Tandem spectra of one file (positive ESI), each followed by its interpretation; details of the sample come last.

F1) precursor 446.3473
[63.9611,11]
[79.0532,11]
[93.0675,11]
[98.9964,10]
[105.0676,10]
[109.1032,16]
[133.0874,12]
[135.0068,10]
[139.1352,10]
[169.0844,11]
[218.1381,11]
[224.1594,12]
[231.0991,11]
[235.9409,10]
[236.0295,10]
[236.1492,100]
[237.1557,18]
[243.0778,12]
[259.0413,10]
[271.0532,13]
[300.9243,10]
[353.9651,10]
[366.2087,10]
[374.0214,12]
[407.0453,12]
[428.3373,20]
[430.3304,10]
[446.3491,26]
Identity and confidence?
Precursor loses H2O to 428.3373. Best ion formula, uncertain: C24H48NO6+. It comes off at 6.1 min.

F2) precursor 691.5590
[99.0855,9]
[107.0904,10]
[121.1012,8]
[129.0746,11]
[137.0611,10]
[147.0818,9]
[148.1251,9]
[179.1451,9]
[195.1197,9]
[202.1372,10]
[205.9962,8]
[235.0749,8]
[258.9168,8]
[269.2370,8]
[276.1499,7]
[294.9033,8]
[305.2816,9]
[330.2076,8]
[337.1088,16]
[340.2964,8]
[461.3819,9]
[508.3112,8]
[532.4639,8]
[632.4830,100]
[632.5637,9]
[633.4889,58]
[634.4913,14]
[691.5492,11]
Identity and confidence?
Precursor loses C3H9N to 632.4830. Low-mass fragments fit 121.1012 C9H13+. It comes off at 8.7 min.

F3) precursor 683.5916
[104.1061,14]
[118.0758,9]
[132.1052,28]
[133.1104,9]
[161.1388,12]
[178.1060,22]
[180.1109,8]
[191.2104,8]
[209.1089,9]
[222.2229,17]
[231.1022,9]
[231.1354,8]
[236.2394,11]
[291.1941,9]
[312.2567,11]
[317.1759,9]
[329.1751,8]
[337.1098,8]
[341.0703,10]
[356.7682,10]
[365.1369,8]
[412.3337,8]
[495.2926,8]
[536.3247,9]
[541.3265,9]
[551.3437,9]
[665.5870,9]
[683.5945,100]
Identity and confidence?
Low-mass fragments fit 161.1388 C6H17N4O+, 104.1061 C5H14NO+. Commonly read as 104.1061 (choline), though other structures fit. It comes off at 9.0 min.

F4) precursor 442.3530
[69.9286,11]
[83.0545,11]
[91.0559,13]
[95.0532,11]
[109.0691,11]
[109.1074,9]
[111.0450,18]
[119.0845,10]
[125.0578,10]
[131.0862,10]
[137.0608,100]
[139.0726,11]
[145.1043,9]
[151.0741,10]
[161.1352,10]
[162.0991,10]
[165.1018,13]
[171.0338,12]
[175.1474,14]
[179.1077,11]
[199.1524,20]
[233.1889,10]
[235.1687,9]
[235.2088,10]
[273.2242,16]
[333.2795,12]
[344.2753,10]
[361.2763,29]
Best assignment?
Best ion formula, uncertain: C25H48NO5+. This spectrum alone may not be enough to confirm it. It comes off at 8.6 min.

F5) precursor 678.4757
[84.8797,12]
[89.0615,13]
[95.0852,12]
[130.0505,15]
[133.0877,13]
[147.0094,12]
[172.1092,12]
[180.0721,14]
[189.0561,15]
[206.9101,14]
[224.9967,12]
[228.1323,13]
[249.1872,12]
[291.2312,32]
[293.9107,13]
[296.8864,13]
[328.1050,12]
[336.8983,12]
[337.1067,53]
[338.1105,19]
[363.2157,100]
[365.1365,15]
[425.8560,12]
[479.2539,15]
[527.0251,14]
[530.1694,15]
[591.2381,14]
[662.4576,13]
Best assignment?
Low-mass fragments fit 130.0505 C5H8NO3+, 95.0852 C7H11+. It comes off at 6.8 min.

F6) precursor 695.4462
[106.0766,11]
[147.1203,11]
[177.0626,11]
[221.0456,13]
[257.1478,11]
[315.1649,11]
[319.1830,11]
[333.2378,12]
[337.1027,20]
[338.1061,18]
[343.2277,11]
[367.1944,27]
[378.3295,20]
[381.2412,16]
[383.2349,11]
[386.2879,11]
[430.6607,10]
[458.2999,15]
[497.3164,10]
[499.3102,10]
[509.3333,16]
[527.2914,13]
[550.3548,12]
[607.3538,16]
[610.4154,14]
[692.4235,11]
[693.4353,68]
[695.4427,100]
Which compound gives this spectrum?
Candidate ion formulas, none certain: C37H63N2O10+, score 0.19. It comes off at 7.7 min.

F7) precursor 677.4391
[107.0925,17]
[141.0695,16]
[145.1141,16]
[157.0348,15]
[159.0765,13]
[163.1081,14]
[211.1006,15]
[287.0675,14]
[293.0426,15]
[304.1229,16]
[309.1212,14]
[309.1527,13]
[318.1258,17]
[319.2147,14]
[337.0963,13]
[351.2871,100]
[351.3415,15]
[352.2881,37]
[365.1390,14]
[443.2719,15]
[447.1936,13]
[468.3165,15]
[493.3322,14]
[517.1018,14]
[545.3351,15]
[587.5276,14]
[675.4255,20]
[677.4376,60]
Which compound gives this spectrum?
Low-mass fragments fit 141.0695 C11H9+. It comes off at 7.9 min.

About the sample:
Source: Porites
Instrument: maXis
Study design: Coral (Porites) samples were collected to allow 3D visualization of the coral metabolome.
Material: coral tissue
Project: 3D Coral Metabolomics
MassIVE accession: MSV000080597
